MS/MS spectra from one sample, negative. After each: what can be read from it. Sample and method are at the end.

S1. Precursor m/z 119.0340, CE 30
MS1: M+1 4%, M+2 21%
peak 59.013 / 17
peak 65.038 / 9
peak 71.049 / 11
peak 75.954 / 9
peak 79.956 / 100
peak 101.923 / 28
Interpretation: Ion formula probably C4H7O4-. Another ion of the same compound would help confirm this. Observed at 120 s.

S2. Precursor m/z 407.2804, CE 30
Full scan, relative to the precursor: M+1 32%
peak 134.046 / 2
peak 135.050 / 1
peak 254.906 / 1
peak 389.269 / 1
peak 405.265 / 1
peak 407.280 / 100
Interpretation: Composition C24H39O5-; not identified further. This scan alone may not settle the call. Observed at 120 s.

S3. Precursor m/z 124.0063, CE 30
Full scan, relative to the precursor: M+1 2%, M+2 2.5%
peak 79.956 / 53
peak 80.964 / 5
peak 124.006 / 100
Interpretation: Likely inorganic or metal-containing ion. Estimated probability 0.80. Observed at 121 s.

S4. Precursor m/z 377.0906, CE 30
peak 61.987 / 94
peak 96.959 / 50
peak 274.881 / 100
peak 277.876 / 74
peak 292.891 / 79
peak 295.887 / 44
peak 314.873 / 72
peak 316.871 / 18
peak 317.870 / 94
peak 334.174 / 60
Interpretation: No confident match or formula. The spectrum may be mixed. Observed at 121 s.

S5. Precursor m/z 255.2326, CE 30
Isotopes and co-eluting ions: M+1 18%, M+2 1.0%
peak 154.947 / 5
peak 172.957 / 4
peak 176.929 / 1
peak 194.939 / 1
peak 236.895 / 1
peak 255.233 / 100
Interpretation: Ion C16H31O2-, likely [M-H]- of C16H32O2; structure open. Observed at 121 s.

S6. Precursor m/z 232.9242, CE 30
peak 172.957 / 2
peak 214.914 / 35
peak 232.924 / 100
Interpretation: Likely inorganic or metal-containing ion. Estimated probability 0.80. Observed at 121 s.

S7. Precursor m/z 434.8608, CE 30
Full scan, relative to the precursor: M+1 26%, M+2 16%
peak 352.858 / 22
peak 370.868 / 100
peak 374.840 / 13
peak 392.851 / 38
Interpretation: Likely inorganic or metal-containing ion. Estimated probability 0.80. Observed at 121 s.

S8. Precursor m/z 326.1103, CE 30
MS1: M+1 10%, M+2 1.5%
peak 134.046 / 100 = C5H4N5- deprotonated adenine
Interpretation: [M+CH3COO]- of C10H13N5O4, probably Adenosine, Nc1ncnc2c1ncn2C1OC(CO)C(O)C1O. Estimated probability 0.72. Observed at 122 s.
Structure candidates for C10H13N5O4 [M+CH3COO]-, most likely first: Adenosine, Nc1ncnc2c1ncn2C1OC(CO)C(O)C1O, p=72%; none of these, p=28%

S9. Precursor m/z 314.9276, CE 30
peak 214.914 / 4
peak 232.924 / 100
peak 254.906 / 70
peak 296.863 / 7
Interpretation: Likely inorganic or metal-containing ion. Estimated probability 0.80. Observed at 122 s.

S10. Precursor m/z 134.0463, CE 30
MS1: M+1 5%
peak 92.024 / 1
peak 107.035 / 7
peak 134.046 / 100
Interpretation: Likely inorganic or metal-containing ion. This scan alone may not settle the call. Estimated probability 0.78. Observed at 122 s.

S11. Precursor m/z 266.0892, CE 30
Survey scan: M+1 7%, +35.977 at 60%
peak 134.046 / 100 = C5H4N5-
peak 266.090 / 22 = C10H12N5O4- precursor
Interpretation: [M-H]- of C10H13N5O4; probably Adenosine, Nc1ncnc2c1ncn2C1OC(CO)C(O)C1O or a near isomer. Estimated probability 0.70. Observed at 122 s.
Structure candidates for C10H13N5O4 [M-H]-, most likely first: Adenosine, Nc1ncnc2c1ncn2C1OC(CO)C(O)C1O, p=48%; Nc1nncc2c1ncn2C1OC(CO)C(O)C1O, p=4%; none of these, p=48%

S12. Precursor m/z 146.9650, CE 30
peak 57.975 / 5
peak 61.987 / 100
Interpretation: Likely inorganic or metal-containing ion. Estimated probability 0.65. Observed at 122 s.

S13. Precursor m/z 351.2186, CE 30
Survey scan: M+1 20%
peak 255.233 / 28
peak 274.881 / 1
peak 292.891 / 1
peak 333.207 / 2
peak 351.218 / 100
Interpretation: Ion formula probably C20H31O5-. Observed at 123 s.

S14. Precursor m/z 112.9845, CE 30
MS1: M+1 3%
peak 68.995 / 100 = CF3- (loss of CO2)
peak 112.984 / 8 = C2F3O2- precursor
Interpretation: Tentatively Trifluoroacetic acid, O=C(O)C(F)(F)F (C2HF3O2, [M-H]-). Estimated probability 0.65. Observed at 124 s.
Structure candidates for C2HF3O2 [M-H]-, most likely first: Trifluoroacetic acid, O=C(O)C(F)(F)F, p=65%; none of these, p=35%

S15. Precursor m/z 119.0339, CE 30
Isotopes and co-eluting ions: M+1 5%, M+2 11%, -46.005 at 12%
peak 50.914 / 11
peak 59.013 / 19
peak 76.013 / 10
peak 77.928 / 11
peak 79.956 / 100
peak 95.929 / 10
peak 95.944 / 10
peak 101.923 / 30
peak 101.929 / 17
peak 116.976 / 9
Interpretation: Ion formula probably C4H7O4-. Another ion of the same compound would help confirm this. Observed at 124 s.

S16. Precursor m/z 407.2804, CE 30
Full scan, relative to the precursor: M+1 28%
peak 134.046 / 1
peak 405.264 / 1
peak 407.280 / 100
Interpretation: Ion formula probably C24H39O5-. This scan alone may not settle the call. Observed at 124 s.

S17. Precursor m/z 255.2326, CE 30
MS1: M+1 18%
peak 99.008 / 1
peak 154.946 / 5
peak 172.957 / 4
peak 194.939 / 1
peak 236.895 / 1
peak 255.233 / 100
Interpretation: Ion C16H31O2-, likely [M-H]- of C16H32O2; structure open. Observed at 125 s.

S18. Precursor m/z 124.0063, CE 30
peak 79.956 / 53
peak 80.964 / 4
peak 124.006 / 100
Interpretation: Likely inorganic or metal-containing ion. Estimated probability 0.80. Observed at 125 s.

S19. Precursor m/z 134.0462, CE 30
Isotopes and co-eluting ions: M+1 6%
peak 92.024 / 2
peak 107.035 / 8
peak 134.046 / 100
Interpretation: Likely inorganic or metal-containing ion. This scan alone may not settle the call. Estimated probability 0.78. Observed at 125 s.

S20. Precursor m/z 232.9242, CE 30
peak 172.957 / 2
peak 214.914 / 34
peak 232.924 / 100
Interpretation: Likely inorganic or metal-containing ion. Estimated probability 0.80. Observed at 125 s.

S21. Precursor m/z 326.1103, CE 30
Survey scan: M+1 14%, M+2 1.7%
peak 59.013 / 4 = C2H3O2-
peak 134.046 / 100 = C5H4N5- deprotonated adenine
Interpretation: [M+CH3COO]- of C10H13N5O4, probably Adenosine, Nc1ncnc2c1ncn2C1OC(CO)C(O)C1O. Likely class: Purine nucleosides. Estimated probability 0.72. Observed at 125 s.
Structure candidates for C10H13N5O4 [M+CH3COO]-, most likely first: Adenosine, Nc1ncnc2c1ncn2C1OC(CO)C(O)C1O, p=72%; none of these, p=28%

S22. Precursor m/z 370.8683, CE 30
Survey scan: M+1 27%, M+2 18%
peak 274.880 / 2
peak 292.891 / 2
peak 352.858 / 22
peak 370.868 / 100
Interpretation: Likely inorganic or metal-containing ion. This scan alone may not settle the call. Estimated probability 0.78. Observed at 125 s.

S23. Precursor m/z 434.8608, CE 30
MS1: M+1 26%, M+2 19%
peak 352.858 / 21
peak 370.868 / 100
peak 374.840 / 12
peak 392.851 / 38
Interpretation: Likely inorganic or metal-containing ion. Estimated probability 0.80. Observed at 125 s.

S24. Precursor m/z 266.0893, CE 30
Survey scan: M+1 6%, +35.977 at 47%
peak 134.046 / 100 = C5H4N5- deprotonated adenine
peak 266.089 / 21 = C10H12N5O4- precursor
Interpretation: [M-H]- of C10H13N5O4, probably Adenosine, Nc1ncnc2c1ncn2C1OC(CO)C(O)C1O. Estimated probability 0.79. Observed at 126 s.
Structure candidates for C10H13N5O4 [M-H]-, most likely first: Adenosine, Nc1ncnc2c1ncn2C1OC(CO)C(O)C1O, p=79%; none of these, p=21%

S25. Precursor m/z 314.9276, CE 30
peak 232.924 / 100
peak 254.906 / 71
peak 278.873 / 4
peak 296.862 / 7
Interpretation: Likely inorganic or metal-containing ion. Estimated probability 0.80. Observed at 126 s.

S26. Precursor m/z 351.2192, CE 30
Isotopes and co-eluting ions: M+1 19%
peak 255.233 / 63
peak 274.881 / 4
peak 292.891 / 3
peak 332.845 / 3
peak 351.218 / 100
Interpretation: Ion formula probably C20H31O5-. This scan alone may not settle the call. Observed at 127 s.

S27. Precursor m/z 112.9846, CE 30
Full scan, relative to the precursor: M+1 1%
peak 68.995 / 100 = CF3- (loss of CO2)
peak 112.984 / 7 = C2F3O2- precursor
Interpretation: [M-H]- of C2HF3O2, probably Trifluoroacetic acid, O=C(O)C(F)(F)F. This scan alone may not settle the call. Estimated probability 0.77. Observed at 127 s.
Structure candidates for C2HF3O2 [M-H]-, most likely first: Trifluoroacetic acid, O=C(O)C(F)(F)F, p=77%; none of these, p=23%

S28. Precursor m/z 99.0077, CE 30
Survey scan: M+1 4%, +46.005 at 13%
peak 55.018 / 44 = C3H3O- (loss of CO2)
peak 59.013 / 3
peak 71.013 / 34 = C3H3O2- (loss of CO)
peak 99.008 / 100 = C4H3O3- precursor
Interpretation: Ion C4H3O3-, likely [M-H]- of C4H4O3; structure open. Estimated probability 0.81. Observed at 128 s.
Structure candidates for C4H4O3 [M-H]-, most likely first: Succinic anhydride, O=C1CCC(=O)O1, p=28%; none of these, p=72%

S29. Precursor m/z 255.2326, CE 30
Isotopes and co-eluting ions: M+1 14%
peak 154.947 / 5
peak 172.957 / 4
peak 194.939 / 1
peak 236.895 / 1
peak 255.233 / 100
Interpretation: Ion C16H31O2-, likely [M-H]- of C16H32O2; structure open. Observed at 128 s.

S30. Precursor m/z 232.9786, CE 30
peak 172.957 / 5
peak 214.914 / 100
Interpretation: Likely inorganic or metal-containing ion. Estimated probability 0.80. The spectrum may be mixed. Observed at 128 s.

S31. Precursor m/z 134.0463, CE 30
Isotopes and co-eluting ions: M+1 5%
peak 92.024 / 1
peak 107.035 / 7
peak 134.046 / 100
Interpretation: Likely inorganic or metal-containing ion. This scan alone may not settle the call. Estimated probability 0.78. Observed at 129 s.

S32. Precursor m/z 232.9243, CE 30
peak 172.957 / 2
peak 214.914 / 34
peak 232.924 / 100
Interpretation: Likely inorganic or metal-containing ion. Estimated probability 0.80. Observed at 129 s.

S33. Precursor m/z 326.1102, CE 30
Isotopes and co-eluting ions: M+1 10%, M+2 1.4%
peak 59.013 / 4 = C2H3O2-
peak 134.046 / 100 = C5H4N5- deprotonated adenine
Interpretation: [M+CH3COO]- of C10H13N5O4, probably Adenosine, Nc1ncnc2c1ncn2C1OC(CO)C(O)C1O. Estimated probability 0.72. Observed at 129 s.
Structure candidates for C10H13N5O4 [M+CH3COO]-, most likely first: Adenosine, Nc1ncnc2c1ncn2C1OC(CO)C(O)C1O, p=72%; none of these, p=28%

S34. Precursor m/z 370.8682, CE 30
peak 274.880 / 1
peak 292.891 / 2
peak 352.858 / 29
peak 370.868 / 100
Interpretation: Likely inorganic or metal-containing ion. This scan alone may not settle the call. Estimated probability 0.78. Observed at 129 s.

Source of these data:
Sample origin: Mus musculus
Instrument: Thermo Q Exactive HF-X Orbitrap
Material: Liver
Extract: acetonitrile/methanol/water 4/4/2
Method: HILIC negative mode
Treatment: fed (control)
Genotype: wild type
Title: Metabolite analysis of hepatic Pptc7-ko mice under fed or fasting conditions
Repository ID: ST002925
